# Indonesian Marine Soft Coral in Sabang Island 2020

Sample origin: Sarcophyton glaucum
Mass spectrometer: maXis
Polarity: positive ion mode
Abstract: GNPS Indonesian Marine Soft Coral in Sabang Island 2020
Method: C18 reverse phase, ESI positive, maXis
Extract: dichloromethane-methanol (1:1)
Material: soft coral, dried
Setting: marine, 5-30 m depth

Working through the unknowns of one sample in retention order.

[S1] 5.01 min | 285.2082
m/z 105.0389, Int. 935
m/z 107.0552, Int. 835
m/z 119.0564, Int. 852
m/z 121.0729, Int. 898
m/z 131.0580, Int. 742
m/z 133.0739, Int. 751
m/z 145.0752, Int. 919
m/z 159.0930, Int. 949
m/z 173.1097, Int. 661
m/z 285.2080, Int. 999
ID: Unassigned.

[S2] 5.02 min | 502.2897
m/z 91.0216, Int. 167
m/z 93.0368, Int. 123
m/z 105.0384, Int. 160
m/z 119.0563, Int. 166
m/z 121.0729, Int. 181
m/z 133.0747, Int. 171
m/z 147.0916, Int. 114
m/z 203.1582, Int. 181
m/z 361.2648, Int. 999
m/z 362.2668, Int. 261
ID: Not annotated.

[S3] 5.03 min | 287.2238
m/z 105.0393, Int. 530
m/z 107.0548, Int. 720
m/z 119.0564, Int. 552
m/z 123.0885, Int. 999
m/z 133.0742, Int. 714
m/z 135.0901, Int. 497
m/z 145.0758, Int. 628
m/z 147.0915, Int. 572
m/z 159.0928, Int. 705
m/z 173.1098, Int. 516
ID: Small ions: 145.0758 C9H9N2+.

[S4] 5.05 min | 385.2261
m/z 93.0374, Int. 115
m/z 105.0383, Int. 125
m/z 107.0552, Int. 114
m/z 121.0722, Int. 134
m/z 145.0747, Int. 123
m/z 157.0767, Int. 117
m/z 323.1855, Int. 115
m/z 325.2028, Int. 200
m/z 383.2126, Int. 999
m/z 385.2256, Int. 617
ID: Not annotated.

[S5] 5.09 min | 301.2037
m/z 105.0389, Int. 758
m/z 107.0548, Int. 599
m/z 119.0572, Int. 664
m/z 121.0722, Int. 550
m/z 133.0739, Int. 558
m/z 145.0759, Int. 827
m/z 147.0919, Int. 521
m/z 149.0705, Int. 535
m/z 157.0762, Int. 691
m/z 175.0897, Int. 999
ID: Small ions: 157.0762 C10H9N2+, 149.0705 C8H9N2O+, 145.0759 C9H9N2+.

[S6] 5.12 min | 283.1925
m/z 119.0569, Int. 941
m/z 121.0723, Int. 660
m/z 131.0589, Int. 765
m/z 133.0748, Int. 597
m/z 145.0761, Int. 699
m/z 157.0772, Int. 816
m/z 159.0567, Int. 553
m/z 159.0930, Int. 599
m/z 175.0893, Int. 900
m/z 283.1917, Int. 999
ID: Small ions: 145.0761 C9H9N2+.

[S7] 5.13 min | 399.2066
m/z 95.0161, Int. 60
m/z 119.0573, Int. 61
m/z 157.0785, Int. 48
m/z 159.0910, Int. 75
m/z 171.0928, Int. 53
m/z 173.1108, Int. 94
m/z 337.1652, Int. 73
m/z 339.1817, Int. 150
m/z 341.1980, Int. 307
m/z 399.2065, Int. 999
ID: Unassigned.

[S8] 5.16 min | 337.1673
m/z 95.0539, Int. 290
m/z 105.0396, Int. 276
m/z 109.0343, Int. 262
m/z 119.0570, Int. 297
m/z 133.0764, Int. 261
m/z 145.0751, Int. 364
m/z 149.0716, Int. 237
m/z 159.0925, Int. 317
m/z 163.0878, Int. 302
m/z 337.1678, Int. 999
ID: No confident match or formula.

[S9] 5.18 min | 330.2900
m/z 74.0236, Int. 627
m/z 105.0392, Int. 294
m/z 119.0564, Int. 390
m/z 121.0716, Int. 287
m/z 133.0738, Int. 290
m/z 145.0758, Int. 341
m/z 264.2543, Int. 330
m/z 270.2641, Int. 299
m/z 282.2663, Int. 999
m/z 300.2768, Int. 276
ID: Small ions: 145.0758 C9H9N2+, 74.0236 C2H4NO2+.

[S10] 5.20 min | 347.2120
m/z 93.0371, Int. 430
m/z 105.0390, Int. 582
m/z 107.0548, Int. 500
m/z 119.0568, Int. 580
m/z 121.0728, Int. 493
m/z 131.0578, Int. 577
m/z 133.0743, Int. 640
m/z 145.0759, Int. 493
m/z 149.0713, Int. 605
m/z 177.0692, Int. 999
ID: Small ions: 145.0759 C9H9N2+.

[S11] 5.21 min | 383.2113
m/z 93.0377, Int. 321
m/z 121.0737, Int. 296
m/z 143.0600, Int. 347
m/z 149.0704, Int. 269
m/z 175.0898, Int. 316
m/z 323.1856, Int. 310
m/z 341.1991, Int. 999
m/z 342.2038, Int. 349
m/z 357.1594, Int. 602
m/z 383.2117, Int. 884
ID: Mass differences fit C2H2O to 341.1991. Small ions: 143.0600 C9H7N2+.

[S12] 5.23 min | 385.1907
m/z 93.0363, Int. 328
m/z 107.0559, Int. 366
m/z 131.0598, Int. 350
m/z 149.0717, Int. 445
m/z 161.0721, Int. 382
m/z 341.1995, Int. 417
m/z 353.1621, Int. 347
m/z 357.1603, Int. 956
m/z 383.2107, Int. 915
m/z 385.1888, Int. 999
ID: Mass differences fit CO2 to 341.1995.

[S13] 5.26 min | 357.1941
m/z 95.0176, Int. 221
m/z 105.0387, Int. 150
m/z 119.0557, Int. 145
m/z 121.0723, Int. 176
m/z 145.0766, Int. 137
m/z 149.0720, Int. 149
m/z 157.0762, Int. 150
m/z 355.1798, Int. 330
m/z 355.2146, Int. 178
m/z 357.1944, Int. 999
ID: Small ions: 157.0762 C10H9N2+.

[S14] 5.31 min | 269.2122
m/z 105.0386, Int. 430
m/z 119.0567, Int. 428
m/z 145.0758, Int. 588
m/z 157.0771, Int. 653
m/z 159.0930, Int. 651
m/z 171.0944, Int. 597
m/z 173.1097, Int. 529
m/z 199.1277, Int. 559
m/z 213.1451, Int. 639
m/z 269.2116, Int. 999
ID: No confident match or formula.

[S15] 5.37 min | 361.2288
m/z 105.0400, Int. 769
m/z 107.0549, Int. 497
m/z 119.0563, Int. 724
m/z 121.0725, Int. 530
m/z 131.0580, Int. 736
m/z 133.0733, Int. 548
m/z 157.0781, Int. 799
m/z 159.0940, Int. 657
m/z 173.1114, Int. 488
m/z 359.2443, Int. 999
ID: No confident match or formula.
